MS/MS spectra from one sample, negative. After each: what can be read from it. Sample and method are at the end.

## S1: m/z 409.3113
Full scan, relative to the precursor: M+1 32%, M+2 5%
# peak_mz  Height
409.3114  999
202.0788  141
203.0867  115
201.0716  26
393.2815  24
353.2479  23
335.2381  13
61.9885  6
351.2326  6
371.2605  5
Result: Ion C28H41O2-, likely [M-H]- of C28H42O2; structure open. RT 20 s. CE 40.

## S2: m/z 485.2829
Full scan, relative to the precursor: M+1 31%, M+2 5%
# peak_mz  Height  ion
485.2826  999  precursor
469.2514  103  C28H38O4P-
53.9210  49
62.9642  44
59.0139  29
202.0788  24
280.1232  22  C15H21O3P-•
203.0869  21
421.3112  21
78.9591  16  O3P-
470.2583  10
455.2361  6  C27H36O4P-
201.0714  6
Result: [M-H]- of C29H43O4P; best candidate, uncertain: CC(C)(C)c1cc2c(c(C(C)(C)C)c1)OP(=O)(O)Oc1c(cc(C(C)(C)C)cc1C(C)(C)C)C2. Class: Organic phosphoric acids and derivatives. RT 20 s. CE 40.
Ranked candidates for C29H43O4P [M-H]-: CC(C)(C)c1cc2c(c(C(C)(C)C)c1)OP(=O)(O)Oc1c(cc(C(C)(C)C)cc1C(C)(C)C)C2 (63%) | none of these (37%)

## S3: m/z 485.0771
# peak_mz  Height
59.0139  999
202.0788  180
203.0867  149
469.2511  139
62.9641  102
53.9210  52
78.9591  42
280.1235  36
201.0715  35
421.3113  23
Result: Fragments with one fitting formula: 59.0139 C2H3O2-. Ranked ion formulas (unconfirmed): C20H23O10P2- 0.50; C22H23Cl2O8- 0.26. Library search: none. The spectrum may be mixed. RT 21 s. CE 50.

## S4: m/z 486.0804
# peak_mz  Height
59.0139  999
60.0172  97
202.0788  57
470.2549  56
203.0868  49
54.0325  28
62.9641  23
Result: Fragments with one fitting formula: 59.0139 C2H3O2-. Ranked ion formulas (unconfirmed): C19H21NO12P- 0.61. The first would be C19H22NO12P as [M-H]-. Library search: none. RT 21 s. CE 40.

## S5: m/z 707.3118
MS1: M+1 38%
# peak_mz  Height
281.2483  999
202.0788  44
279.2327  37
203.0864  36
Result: Ranked ion formulas (unconfirmed): C32H51O17- 0.64. The first would be C32H52O17 as [M-H]-. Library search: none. RT 22 s. CE 40.

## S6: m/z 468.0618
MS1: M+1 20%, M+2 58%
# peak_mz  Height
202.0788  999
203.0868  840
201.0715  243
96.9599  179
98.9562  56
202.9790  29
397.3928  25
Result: Reads as copper adduct ion (CuC18H26O8Cl-). RT 23 s. CE 40.

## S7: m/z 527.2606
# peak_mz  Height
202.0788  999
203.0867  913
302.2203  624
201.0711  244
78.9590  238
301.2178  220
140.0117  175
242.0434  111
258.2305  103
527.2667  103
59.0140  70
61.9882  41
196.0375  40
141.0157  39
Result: Ion C26H41NO8P-, likely [M-H]- of C26H42NO8P; structure open. Class: Glycerophospholipids. What was isolated is the M+1 isotope of that ion. RT 30 s. CE 40.

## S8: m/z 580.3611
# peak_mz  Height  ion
281.2484  999  C18H33O2-
253.2171  651  C16H29O2-
506.3266  434  C25H49NO7P-
59.0138  357  C2H3O2-
202.0788  180
203.0864  154
78.9590  130  O3P-
224.0694  61  C7H15NO5P-
168.0430  54  C4H11NO4P-
270.0750  32
201.0714  32
242.0798  27
152.9957  21
Result: Tentatively the lipid LPC 18:1 (C26H52NO7P, [M+CH3COO]-). The spectrum may be mixed. RT 31 s. CE 40.

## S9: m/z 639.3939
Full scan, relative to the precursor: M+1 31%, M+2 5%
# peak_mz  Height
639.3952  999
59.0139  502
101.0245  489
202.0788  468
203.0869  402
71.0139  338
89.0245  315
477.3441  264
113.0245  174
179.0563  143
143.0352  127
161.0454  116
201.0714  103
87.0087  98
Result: Fragments with one fitting formula: 161.0454 C6H9O5-, 143.0352 C6H7O4-, 113.0245 C5H5O3-, 101.0245 C4H5O3-, 89.0245 C3H5O3-, 87.0087 C3H3O3-, 71.0139 C3H3O2-, 59.0139 C2H3O2-. Ranked ion formulas (unconfirmed): C35H59O8S- 0.27. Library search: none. RT 33 s. CE 30.

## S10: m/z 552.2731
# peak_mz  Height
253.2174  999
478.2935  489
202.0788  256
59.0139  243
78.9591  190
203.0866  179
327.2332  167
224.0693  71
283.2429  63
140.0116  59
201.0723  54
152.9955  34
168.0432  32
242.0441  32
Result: Ranked ion formulas (unconfirmed): C28H43NO8P- 0.92. The first would be C28H44NO8P as [M-H]-. Assuming C28H43NO8P-: peaks explained: 327.2332 C22H31O2-, 283.2429 C21H31-, 253.2174 C16H29O2-, 224.0693 C7H15NO5P-, 140.0116 C2H7NO4P-, 78.9591 O3P-, 59.0139 C2H3O2-. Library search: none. The spectrum may be mixed. RT 34 s. CE 40.

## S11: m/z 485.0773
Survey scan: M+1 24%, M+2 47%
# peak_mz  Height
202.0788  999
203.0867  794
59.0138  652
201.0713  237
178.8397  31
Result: Fragments with one fitting formula: 59.0138 C2H3O2-. Ranked ion formulas (unconfirmed): C16H21O17- 0.48; C21H17N4O8S- 0.08. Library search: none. RT 38 s. CE 40.

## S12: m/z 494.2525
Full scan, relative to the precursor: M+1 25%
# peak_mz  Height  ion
202.0788  999
203.0869  829
201.0712  226
152.9959  165  C3H6O5P-
78.9591  89  O3P-
61.9884  38
407.2236  37
203.0528  24
56.0070  20
429.4026  20
Result: Ion C22H41NO9P-, likely [M-H]- of C22H42NO9P; structure open. Class: Glycerophospholipids. RT 50 s. CE 40.

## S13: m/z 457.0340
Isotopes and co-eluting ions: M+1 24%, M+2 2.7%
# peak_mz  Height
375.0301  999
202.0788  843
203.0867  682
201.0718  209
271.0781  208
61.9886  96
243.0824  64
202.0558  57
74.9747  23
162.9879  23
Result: Reads as copper adduct ion (CuC16H23O9Cl-). RT 65 s. CE 40.

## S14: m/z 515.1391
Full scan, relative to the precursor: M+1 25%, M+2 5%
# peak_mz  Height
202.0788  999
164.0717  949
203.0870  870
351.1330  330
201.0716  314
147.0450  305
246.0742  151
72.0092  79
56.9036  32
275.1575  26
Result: Reads as copper adduct ion (CuC15H33N4O10Na-). RT 130 s. CE 40.

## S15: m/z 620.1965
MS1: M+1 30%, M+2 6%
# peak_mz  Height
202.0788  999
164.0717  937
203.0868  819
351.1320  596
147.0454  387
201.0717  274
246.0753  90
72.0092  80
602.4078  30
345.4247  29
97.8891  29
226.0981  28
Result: Fragments with one fitting formula: 72.0092 C2H2NO2-. Ranked ion formulas (unconfirmed): C29H34NO14- 0.09. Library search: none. RT 130 s. CE 40.

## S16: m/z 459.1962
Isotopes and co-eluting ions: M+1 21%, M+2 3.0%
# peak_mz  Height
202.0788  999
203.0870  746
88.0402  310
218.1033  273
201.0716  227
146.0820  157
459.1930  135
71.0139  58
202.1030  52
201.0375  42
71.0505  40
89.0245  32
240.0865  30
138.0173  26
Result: Fragments with one fitting formula: 146.0820 C6H12NO3-, 88.0402 C3H6NO2-, 71.0139 C3H3O2-. No confident formula. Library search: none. RT 169 s. CE 40.

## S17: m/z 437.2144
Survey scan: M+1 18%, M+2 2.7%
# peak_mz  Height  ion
202.0788  999
203.0869  805
201.0721  223
218.1038  96  C9H16NO5-
201.0374  61  C3H9N2O8-
88.0406  58  C3H6NO2-
61.9885  49
146.0822  38
89.0248  31
373.7899  29
177.0135  28
Result: [2M-H]- of C9H17NO5; best candidate, uncertain: pantothenic acid, CC(C)(CO)C(O)C(=O)NCCC(=O)O. This ion alone may not settle the call. RT 171 s. CE 40.

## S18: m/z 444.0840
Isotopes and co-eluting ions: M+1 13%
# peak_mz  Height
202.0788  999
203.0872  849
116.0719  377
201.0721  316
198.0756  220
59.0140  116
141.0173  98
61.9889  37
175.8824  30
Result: Fragments with one fitting formula: 116.0719 C5H10NO2-, 59.0140 C2H3O2-. No confident formula. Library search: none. RT 188 s. CE 40.

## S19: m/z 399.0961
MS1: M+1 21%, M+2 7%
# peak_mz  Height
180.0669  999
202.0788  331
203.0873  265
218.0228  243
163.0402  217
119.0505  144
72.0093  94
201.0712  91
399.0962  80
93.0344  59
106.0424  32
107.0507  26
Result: Ranked ion formulas (unconfirmed): C21H14F3N2O3- 0.51; C16H20N2O8P- 0.33. The first would be C21H15F3N2O3 as [M-H]-. Assuming C21H14F3N2O3-: fragments: 180.0669 C9H10NO3-, 163.0402 C9H7O3-, 93.0344 C6H5O-, 72.0093 C2H2NO2-. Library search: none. RT 200 s. CE 40.

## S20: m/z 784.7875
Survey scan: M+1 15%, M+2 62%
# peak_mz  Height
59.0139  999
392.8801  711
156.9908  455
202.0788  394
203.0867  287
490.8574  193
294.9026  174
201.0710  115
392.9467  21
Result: Reads as salt cluster ion (C9H13O24S2Na6K2-). RT 228 s. CE 40.

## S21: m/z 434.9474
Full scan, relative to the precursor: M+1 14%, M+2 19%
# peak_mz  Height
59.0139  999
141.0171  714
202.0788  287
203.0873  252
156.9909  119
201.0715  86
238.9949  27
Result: Reads as salt cluster ion (C8H15O12PNaK2-). RT 231 s. CE 40.

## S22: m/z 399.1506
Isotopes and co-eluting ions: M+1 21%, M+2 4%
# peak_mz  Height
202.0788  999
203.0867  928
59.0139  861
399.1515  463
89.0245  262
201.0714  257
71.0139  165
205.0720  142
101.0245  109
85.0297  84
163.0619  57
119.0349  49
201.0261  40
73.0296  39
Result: Fragments with one fitting formula: 101.0245 C4H5O3-, 89.0245 C3H5O3-, 85.0297 C4H5O2-, 71.0139 C3H3O2-, 59.0139 C2H3O2-. No confident formula. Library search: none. RT 234 s. CE 40.

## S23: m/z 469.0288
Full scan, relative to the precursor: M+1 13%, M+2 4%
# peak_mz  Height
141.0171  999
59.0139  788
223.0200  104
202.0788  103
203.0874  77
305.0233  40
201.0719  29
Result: Reads as salt cluster ion (C12H18O12Na5-). RT 249 s. CE 40.

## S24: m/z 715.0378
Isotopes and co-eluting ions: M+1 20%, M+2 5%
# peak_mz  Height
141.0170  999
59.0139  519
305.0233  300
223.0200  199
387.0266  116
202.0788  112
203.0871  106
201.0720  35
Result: Reads as salt cluster ion (C18H27O18Na8-). RT 250 s. CE 40.

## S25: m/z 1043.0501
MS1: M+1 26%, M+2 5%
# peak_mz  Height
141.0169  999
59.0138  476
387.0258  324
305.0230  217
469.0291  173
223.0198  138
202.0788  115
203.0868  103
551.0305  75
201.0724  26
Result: Reads as salt cluster ion (C26H39O26Na12-). RT 250 s. CE 40.

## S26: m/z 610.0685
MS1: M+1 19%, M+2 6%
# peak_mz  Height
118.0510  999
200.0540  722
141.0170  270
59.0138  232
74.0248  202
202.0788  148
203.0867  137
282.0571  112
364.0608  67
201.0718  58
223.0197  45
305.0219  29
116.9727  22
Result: Fragments with one fitting formula: 118.0510 C4H8NO3-, 74.0248 C2H4NO2-, 59.0138 C2H3O2-. No confident formula. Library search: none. RT 250 s. CE 40.

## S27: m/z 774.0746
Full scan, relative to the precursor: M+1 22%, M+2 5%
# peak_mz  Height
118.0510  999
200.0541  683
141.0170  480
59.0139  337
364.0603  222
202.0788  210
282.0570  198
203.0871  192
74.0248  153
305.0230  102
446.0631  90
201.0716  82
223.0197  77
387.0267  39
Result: Fragments with one fitting formula: 118.0510 C4H8NO3-, 74.0248 C2H4NO2-, 59.0139 C2H3O2-. No confident formula. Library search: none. RT 250 s. CE 40.

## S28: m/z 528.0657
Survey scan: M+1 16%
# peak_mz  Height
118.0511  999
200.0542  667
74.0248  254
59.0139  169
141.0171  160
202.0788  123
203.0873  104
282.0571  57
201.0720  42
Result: Fragments with one fitting formula: 118.0511 C4H8NO3-, 74.0248 C2H4NO2-, 59.0139 C2H3O2-. No confident formula. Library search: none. RT 250 s. CE 40.

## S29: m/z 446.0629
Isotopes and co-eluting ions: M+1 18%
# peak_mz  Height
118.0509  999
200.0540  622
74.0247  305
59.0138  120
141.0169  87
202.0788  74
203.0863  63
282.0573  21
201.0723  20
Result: Fragments with one fitting formula: 118.0509 C4H8NO3-, 74.0247 C2H4NO2-, 59.0138 C2H3O2-. No confident formula. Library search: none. RT 250 s. CE 40.

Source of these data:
Acquired on: Thermo Orbitrap Exploris 120
Run type: pooled QC
Sample metadata: chromatography: HILIC; Atlantis Premier BEH Z-HILIC Column (2.1 × 100 mm, 1.7 μm); material: Tumor cells
Study: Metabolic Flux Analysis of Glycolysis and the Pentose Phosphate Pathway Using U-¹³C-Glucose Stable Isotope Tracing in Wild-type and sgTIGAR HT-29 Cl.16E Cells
